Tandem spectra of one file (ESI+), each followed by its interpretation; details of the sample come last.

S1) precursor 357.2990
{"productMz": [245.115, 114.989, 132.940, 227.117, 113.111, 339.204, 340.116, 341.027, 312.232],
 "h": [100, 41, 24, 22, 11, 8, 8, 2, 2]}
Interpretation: Ion formula C21H41O4+; adduct and structure open. A better scan would help confirm this. Some main peaks are unassigned, so the spectrum may be mixed. tR 2.4 min.

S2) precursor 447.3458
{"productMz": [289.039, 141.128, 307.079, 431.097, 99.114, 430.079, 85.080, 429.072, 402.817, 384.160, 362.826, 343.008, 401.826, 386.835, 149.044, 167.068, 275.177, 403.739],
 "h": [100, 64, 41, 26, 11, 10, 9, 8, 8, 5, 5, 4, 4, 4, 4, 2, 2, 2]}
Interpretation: Ion formula probably C28H47O4+. A better scan would help confirm this. Some main peaks are unassigned, so the spectrum may be mixed. tR 2.4 min.

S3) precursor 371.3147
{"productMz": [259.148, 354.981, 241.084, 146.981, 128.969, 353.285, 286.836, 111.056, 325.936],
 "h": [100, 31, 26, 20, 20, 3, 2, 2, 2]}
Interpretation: Ion formula probably C22H43O4+. A better scan would help confirm this. Some main peaks are unassigned, so the spectrum may be mixed. tR 2.4 min.

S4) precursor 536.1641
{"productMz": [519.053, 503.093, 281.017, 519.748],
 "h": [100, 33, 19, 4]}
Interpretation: Reads as siloxane background ion. A better scan would help confirm this. Confidence 0.93. tR 2.4 min.

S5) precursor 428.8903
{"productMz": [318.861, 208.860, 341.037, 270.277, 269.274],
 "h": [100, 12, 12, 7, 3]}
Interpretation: Ion formula C9H16Cl6O4P+; adduct and structure open. A better scan would help confirm this. tR 2.5 min.

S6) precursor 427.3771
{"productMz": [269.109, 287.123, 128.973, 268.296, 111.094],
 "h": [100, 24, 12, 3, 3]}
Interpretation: Ion formula C26H51O4+; adduct and structure open. A better scan would help confirm this. Some main peaks are unassigned, so the spectrum may be mixed. tR 2.5 min.

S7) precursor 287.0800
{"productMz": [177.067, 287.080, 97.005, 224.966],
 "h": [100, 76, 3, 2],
 "label": ["C7H14O3P+", "C9H21O6P2+ precursor", "", ""]}
Interpretation: Ion formula probably C9H21O6P2+. Confidence 0.67. tR 2.5 min.
Ranked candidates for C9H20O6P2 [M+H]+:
- CCC1(COP(C)(=O)OC)COP(C)(=O)OC1 (0.29)
- none of these (0.71)

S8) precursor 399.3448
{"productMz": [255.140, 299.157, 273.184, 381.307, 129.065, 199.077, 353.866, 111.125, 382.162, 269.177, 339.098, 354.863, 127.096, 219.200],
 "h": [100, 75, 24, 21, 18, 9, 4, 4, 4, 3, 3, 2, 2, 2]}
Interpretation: Ion formula C24H47O4+; adduct and structure open. A better scan would help confirm this. Some main peaks are unassigned, so the spectrum may be mixed. tR 2.6 min.

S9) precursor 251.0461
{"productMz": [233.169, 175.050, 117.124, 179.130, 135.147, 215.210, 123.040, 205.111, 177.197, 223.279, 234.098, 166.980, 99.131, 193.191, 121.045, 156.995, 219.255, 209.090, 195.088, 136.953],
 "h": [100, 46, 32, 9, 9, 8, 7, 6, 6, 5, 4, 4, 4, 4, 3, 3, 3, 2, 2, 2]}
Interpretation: Reads as inorganic or metal-containing ion. A better scan would help confirm this. Confidence 0.78. tR 2.6 min.

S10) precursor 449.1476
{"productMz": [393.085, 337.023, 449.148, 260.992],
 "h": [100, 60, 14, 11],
 "label": ["C15H23O8P2+ (C4H8 lost)", "C11H15O8P2+", "C19H31O8P2+ precursor", "C5H11O8P2+"]}
Interpretation: Ion formula probably C19H31O8P2+. A better scan would help confirm this. Confidence 0.71. tR 2.8 min.
Ranked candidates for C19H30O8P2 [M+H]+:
- CC(C)(C)c1ccc(OP2(=O)OCC3(COP(=O)(O)OC3)CO2)c(C(C)(C)C)c1 (0.32)
- none of these (0.68)

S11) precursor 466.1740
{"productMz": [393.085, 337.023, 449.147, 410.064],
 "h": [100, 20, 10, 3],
 "label": ["C15H23O8P2+ (C4H11N lost)", "C11H15O8P2+", "C19H31O8P2+ (NH3 lost)", ""]}
Interpretation: Ion formula probably C19H34NO8P2+. This ion alone may not settle the call. Confidence 0.51. tR 2.8 min.

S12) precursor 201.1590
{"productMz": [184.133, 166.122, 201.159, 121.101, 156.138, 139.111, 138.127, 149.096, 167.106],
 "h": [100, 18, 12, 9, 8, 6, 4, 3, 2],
 "label": ["C10H18NO2+ (NH3 lost)", "C10H16NO+ (H2O + NH3 lost)", "C10H21N2O2+ precursor", "C9H13+ (CH8N2O2 lost)", "C9H18NO+ (CH3NO lost)", "C9H15O+ (CH6N2O lost)", "", "", ""]}
Interpretation: Tentatively decanediamide, NC(=O)CCCCCCCCC(N)=O or a related isomer (C10H20N2O2, [M+H]+). Likely class: Fatty Acyls. Confidence 0.50. tR 2.9 min.
Ranked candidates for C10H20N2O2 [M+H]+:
- decanediamide, NC(=O)CCCCCCCCC(N)=O (0.38)
- 2-methylnonanediamide, CC(CCCCCCC(N)=O)C(N)=O (0.03)
- none of these (0.59)

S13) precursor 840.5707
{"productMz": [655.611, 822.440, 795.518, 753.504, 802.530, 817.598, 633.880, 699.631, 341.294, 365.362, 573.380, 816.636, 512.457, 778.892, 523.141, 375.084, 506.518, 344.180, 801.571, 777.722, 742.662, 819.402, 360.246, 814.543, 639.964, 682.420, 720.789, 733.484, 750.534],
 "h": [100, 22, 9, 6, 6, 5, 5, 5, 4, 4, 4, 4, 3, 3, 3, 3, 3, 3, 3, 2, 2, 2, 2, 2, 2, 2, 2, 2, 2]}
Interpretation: Ion formula probably C46H83NO10P+. tR 3.2 min.

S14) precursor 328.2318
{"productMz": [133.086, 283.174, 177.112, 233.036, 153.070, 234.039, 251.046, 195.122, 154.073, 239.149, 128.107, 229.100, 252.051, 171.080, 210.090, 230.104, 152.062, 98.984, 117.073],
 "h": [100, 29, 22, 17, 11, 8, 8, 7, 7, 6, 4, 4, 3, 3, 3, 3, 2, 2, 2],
 "label": ["C6H13O3+", "C12H27O7+ (C2H7N lost)", "C8H17O4+", "", "", "", "", "C8H19O5+", "", "C10H23O6+ (C4H11NO lost)", "", "", "", "", "", "", "", "", ""]}
Interpretation: Likely formula C14H30O7 ([M+NH4]+, ion C14H34NO7+). Likely class: Organooxygen compounds. Confidence 0.78. tR 3.2 min.
Ranked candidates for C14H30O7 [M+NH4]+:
- CCOCCOCCOCCOCCOCCOCCO (0.28)
- none of these (0.72)

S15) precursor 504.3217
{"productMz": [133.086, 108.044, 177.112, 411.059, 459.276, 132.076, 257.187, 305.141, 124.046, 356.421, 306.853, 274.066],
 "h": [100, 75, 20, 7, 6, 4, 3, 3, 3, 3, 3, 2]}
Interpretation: Low-mass fragments fit 133.086 C6H13O3+, 108.044 C6H6NO+. Possible markers: 133.086 (polyethylene glycol unit). tR 3.3 min.

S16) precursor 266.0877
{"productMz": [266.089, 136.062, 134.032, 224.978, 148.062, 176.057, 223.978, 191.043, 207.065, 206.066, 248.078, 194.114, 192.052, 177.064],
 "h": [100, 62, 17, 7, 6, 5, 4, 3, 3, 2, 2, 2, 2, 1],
 "label": ["C10H12N5O4+ precursor", "C5H6N5+", "", "", "C6H6N5+", "C7H6N5O+ (C3H6O3 lost)", "", "", "", "", "", "", "", ""]}
Interpretation: Tentatively Adenosine dialdehyde, Nc1ncnc2c1ncn2C(C=O)OC(C=O)CO (C10H11N5O4, [M+H]+). Confidence 0.52. tR 3.3 min.
Ranked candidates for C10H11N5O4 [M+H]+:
- Adenosine dialdehyde, Nc1ncnc2c1ncn2C(C=O)OC(C=O)CO (0.52)
- 5'-dehydroadenosine, Nc1ncnc2c1ncn2C1OC(C=O)C(O)C1O (0.10)
- none of these (0.38)

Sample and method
Species: Mus musculus
Acquired on: LTQ Orbitrap Velos
Study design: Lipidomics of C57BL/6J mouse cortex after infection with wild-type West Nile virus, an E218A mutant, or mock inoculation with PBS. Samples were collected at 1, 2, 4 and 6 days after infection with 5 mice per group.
Treatment: West Nile virus E218A mutant
Material: brain cortex
Time: 6 days
Extract: MPLEx chloroform/methanol, lipid phase
Strain: C57BL/6J
Method: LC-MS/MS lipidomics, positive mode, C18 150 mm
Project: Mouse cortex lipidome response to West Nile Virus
